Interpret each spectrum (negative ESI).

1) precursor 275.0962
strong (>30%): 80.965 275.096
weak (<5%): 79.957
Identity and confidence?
C12H19O5S-; most likely C12H20O5S as [M-H]-. No structure assigned. Confidence 0.75. Collision energy 27.5.
Peaks:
80.965: HO3S-
275.096: precursor

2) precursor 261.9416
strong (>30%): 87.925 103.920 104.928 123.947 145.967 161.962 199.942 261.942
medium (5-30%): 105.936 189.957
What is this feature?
Likely inorganic or metal-containing ion. Confidence 0.80. Collision energy 27.5.

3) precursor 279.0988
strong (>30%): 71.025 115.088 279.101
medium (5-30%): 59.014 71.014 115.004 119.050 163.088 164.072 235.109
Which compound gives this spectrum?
[M-H]- of C13H16N2O5; a weak lead is H-phe-asp-oh, NC(Cc1ccccc1)C(=O)NC(CC(=O)O)C(=O)O or something close to it. Confidence 0.65. Collision energy 27.5.
Ranked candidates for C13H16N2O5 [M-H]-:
65% H-phe-asp-oh, NC(Cc1ccccc1)C(=O)NC(CC(=O)O)C(=O)O
35% not listed
Peaks:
59.014: C2H3O2-
71.014: C3H3O2-
71.025: C2H3N2O-
115.004: C4H3O4-
115.088: C5H11N2O-
119.050: C8H7O-
163.088: C9H11N2O-
164.072: C9H10NO2-
235.109: C12H15N2O3- loss of CO2
279.101: precursor

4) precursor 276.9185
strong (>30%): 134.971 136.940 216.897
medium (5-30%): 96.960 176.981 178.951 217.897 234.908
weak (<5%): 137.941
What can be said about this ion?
Likely inorganic or metal-containing ion. Confidence 0.80. Collision energy 27.5.

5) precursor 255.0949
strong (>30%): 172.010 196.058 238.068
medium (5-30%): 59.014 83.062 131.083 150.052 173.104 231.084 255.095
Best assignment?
Losses from the precursor: NH3 to 238.068. Fragments with one fitting formula: 131.083 C5H11N2O2-, 83.062 C4H7N2-, 59.014 C2H3O2-. Collision energy 27.5.

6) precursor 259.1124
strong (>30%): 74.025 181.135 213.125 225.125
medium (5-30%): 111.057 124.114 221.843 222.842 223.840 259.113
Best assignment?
Losses from the precursor: H2S to 225.125. Ranked ion formulas (unconfirmed): C11H19N2O3S-, score 0.82. Top candidate: [M-H]- of C11H20N2O3S. Under C11H19N2O3S-: fragments: 225.125 C11H17N2O3-, 213.125 C10H17N2O3-, 181.135 C10H17N2O-, 124.114 C8H14N-, 111.057 C5H7N2O-, 74.025 C2H4NO2-. Collision energy 27.5.

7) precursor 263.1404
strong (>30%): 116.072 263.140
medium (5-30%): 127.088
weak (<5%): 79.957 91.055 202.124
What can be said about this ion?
Likely Phenylalanylvaline, CC(C)C(NC(=O)C(N)Cc1ccccc1)C(=O)O or a close isomer (C14H20N2O3, [M-H]-). Likely class: Carboxylic acids and derivatives. Confidence 0.87. Collision energy 27.5.
Ranked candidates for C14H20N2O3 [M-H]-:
87% Phenylalanylvaline, CC(C)C(NC(=O)C(N)Cc1ccccc1)C(=O)O
13% not listed
Peaks:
91.055: C7H7-
116.072: C5H10NO2-
127.088: C6H11N2O-
202.124: C13H16NO- loss of CH3NO2
263.140: precursor

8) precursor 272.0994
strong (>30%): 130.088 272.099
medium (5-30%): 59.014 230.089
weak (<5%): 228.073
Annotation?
Fragments with one fitting formula: 59.014 C2H3O2-. Ranked ion formulas (unconfirmed): C8H18NO9-, score 0.32. Collision energy 27.5.

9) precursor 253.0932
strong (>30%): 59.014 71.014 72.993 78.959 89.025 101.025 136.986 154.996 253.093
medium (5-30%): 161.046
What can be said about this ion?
Best ion formula, uncertain: C9H17O8-. Confidence 0.86. Collision energy 27.5.
Peaks:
59.014: C2H3O2-
71.014: C3H3O2-
72.993: C2HO3-
89.025: C3H5O3-
101.025: C4H5O3-
161.046: C6H9O5- loss of C3H8O3
253.093: precursor

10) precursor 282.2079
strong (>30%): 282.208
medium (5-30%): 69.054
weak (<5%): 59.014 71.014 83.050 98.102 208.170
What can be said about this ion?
Best ion formula, uncertain: C16H28NO3-. Collision energy 27.5.

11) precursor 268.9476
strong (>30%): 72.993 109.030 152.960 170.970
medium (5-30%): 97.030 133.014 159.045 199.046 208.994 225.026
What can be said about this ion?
Losses from the precursor: H3PO4 to 170.970. Collision energy 27.5.

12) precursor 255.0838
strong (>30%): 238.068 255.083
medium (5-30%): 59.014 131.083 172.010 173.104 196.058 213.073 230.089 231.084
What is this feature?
Losses from the precursor: C2H2O to 213.073. Fragments with one fitting formula: 59.014 C2H3O2-. Collision energy 27.5.

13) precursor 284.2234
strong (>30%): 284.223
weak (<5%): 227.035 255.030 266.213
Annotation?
Best ion formula, uncertain: C16H30NO3-. Collision energy 27.5.

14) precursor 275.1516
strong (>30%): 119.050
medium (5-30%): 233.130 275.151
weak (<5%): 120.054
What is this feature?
Likely Coumaroyl agmatine, NC(N)=NCCCCNC(=O)C=Cc1ccc(O)cc1 or a close isomer (C14H20N4O2, [M-H]-). Likely class: Cinnamic acids and derivatives. Confidence 0.72. Collision energy 27.5.
Ranked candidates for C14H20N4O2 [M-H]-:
48% Coumaroyl agmatine, NC(N)=NCCCCNC(=O)C=Cc1ccc(O)cc1
52% not listed
Peaks:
119.050: C8H7O-
233.130: C13H17N2O2- loss of CH2N2
275.151: precursor

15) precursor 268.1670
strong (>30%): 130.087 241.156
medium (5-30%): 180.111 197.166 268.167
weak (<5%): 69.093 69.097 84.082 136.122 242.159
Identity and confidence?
Losses from the precursor: HCN to 241.156. Ranked ion formulas (unconfirmed): C13H22N3O3-, score 0.87. Top candidate: [M-H]- of C13H23N3O3. Under C13H22N3O3-: fragment formulas: 241.156 C12H21N2O3-, 197.166 C11H21N2O-, 130.087 C6H12NO2-. Collision energy 27.5.

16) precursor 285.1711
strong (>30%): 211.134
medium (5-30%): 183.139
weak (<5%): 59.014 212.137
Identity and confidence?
Best ion formula, uncertain: C15H25O5-. Confidence 0.67. Collision energy 27.5.
Peaks:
183.139: C11H19O2-
211.134: C12H19O3- loss of C3H6O2

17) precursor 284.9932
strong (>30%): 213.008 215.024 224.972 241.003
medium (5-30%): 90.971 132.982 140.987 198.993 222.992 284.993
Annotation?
Losses from the precursor: CO2 to 241.003, C2H4O2 to 224.972, C3H2O3 to 198.993. Collision energy 27.5.

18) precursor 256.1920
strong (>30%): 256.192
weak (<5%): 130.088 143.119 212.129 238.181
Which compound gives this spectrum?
C14H26NO3-; most likely C14H27NO3 as [M-H]-. No structure assigned. Confidence 0.89. Collision energy 27.5.
Ranked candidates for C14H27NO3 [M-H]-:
28% 6-(octanoylamino)hexanoic acid, CCCCCCCC(=O)NCCCCCC(=O)O
9% Leu-C8:0, CCCCCCCC(=O)NC(CC(C)C)C(=O)O
63% not listed
Peaks:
130.088: C6H12NO2-
212.129: C11H18NO3- loss of C3H8
256.192: precursor

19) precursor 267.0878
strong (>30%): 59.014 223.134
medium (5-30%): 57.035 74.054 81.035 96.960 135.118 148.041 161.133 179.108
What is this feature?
Best ion formula, uncertain: C13H15O6-. Confidence 0.88. Collision energy 27.5.
Peaks:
57.035: C3H5O-
59.014: C2H3O2-
81.035: C5H5O-
135.118: C10H15-
179.108: C11H15O2- loss of C2O4

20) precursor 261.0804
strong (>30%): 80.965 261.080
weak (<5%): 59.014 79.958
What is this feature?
C11H17O5S-; most likely C11H18O5S as [M-H]-. No structure assigned. Confidence 0.89. Collision energy 27.5.
Ranked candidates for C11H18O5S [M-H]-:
26% 6-acetyloxy-2-prop-1-ynylhexane-1-sulfonic acid, CC#CC(CCCCOC(C)=O)CS(=O)(=O)O
4% CC(=O)OC1CC2CCC1(S(=O)(=O)O)C2(C)C
70% not listed
Peaks:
80.965: HO3S-
261.080: precursor

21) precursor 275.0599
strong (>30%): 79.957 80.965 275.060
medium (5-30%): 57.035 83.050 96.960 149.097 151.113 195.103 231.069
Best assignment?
C11H15O6S-; most likely C11H16O6S as [M-H]-. No structure assigned. Confidence 0.85. Collision energy 27.5.
Ranked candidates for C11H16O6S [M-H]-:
17% 1-(4-hydroxy-3,5-dimethoxyphenyl)propane-1-sulfonic acid, CCC(c1cc(OC)c(O)c(OC)c1)S(=O)(=O)O
9% COc1cc(C(C(C)CO)S(=O)(=O)O)ccc1O
74% not listed
Peaks:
57.035: C3H5O-
80.965: HO3S-
83.050: C5H7O-
96.960: HO4S-
149.097: C10H13O-
151.113: C10H15O-
195.103: C11H15O3- loss of SO3
231.069: C10H15O4S- loss of CO2
275.060: precursor

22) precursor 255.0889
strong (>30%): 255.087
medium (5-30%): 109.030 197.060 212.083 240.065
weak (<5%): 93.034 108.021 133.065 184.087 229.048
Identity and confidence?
Losses from the precursor: HNCO to 212.083. Ranked ion formulas (unconfirmed): C13H11N4O2-, score 0.84. Top candidate: [M-H]- of C13H12N4O2. Under C13H11N4O2-: peaks explained: 212.083 C12H10N3O-, 133.065 C9H9O-, 109.030 C6H5O2-, 108.021 C4H2N3O-, 93.034 C6H5O-. Collision energy 27.5.

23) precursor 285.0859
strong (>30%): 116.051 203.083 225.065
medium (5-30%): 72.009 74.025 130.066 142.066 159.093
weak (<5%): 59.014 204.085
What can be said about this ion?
Losses from the precursor: C2H4O2 to 225.065. Fragments with one fitting formula: 159.093 C10H11N2-, 142.066 C10H8N-, 130.066 C9H8N-, 116.051 C8H6N-, 74.025 C2H4NO2-, 72.009 C2H2NO2-. Possible markers: 74.025 (glycinate). Ranked ion formulas (unconfirmed): C13H12F3N2O2-, score 0.31. Collision energy 27.5.

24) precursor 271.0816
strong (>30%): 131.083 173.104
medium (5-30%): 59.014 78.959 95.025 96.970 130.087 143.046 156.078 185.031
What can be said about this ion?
Losses from the precursor: H3PO4 to 173.104. Fragments with one fitting formula: 173.104 C6H13N4O2-, 156.078 C6H10N3O2-, 143.046 C5H7N2O3-, 131.083 C5H11N2O2-, 95.025 C4H3N2O-, 59.014 C2H3O2-. Collision energy 27.5.

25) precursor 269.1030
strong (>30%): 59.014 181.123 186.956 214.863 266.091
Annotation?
Best ion formula, uncertain: C13H17O6-. Collision energy 27.5.

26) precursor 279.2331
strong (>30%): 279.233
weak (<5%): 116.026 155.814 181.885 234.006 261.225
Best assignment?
C18H31O2-; most likely C18H32O2 as [M-H]-. No structure assigned. Collision energy 27.5.

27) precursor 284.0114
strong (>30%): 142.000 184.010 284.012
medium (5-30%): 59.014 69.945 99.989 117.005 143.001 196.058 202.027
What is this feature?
Fragments with one fitting formula: 59.014 C2H3O2-. Collision energy 27.5.

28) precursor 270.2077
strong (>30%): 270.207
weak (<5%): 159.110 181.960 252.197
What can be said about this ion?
C15H28NO3-; most likely C15H29NO3 as [M-H]-. No structure assigned. Collision energy 27.5.

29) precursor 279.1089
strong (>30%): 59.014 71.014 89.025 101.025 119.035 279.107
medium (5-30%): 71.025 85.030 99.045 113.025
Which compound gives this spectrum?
Losses from the precursor: C6H12O6 to 99.045. Ranked ion formulas (unconfirmed): C11H19O8-, score 0.86. Top candidate: [M-H]- of C11H20O8. Under C11H19O8-: main product ions: 119.035 C4H7O4-, 113.025 C5H5O3-, 101.025 C4H5O3-, 99.045 C5H7O2-, 89.025 C3H5O3-, 85.030 C4H5O2-, 71.014 C3H3O2-, 59.014 C2H3O2-. Collision energy 27.5.

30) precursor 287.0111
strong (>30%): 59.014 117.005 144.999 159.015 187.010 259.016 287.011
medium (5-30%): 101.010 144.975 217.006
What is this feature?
Losses from the precursor: CO to 259.016. Fragments with one fitting formula: 59.014 C2H3O2-. Collision energy 27.5.

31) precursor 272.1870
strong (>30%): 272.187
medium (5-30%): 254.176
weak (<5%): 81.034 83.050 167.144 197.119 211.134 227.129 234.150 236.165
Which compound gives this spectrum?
C14H26NO4-; most likely C14H27NO4 as [M-H]-. No structure assigned. Confidence 0.72. Collision energy 27.5.
Ranked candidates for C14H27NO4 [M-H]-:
21% O=C(O)CCCCCCCCCCC(=O)NCCO
79% not listed
Peaks:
81.034: C5H5O-
83.050: C5H7O-
167.144: C11H19O-
197.119: C11H17O3- loss of C3H9NO
211.134: C12H19O3- loss of C2H7NO
227.129: C12H19O4- loss of C2H7N
254.176: C14H24NO3- loss of H2O
272.187: precursor

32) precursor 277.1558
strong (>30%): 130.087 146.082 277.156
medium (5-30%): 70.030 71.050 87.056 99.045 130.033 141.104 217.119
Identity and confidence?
C15H21N2O3-; most likely C15H22N2O3 as [M-H]-. No structure assigned. Confidence 0.75. Collision energy 27.5.
Peaks:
70.030: C3H4NO-
71.050: C4H7O-
87.056: C3H7N2O-
99.045: C5H7O2-
130.087: C6H12NO2-
141.104: C7H13N2O-
146.082: C6H12NO3-
277.156: precursor

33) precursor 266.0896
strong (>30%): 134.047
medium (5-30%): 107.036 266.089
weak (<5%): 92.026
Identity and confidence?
Likely Adenosine, Nc1ncnc2c1ncn2C1OC(CO)C(O)C1O (C10H13N5O4, [M-H]-). Confidence 0.78. Collision energy 27.5.
Ranked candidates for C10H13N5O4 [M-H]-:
78% Adenosine, Nc1ncnc2c1ncn2C1OC(CO)C(O)C1O
22% not listed
Peaks:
107.036: C4H3N4-
134.047: C5H4N5- deprotonated adenine
266.089: precursor

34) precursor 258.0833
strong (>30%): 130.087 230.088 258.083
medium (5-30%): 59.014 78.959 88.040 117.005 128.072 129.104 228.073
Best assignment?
Losses from the precursor: CO to 230.088, CH2O to 228.073. Fragments with one fitting formula: 88.040 C3H6NO2-, 59.014 C2H3O2-. Collision energy 27.5.
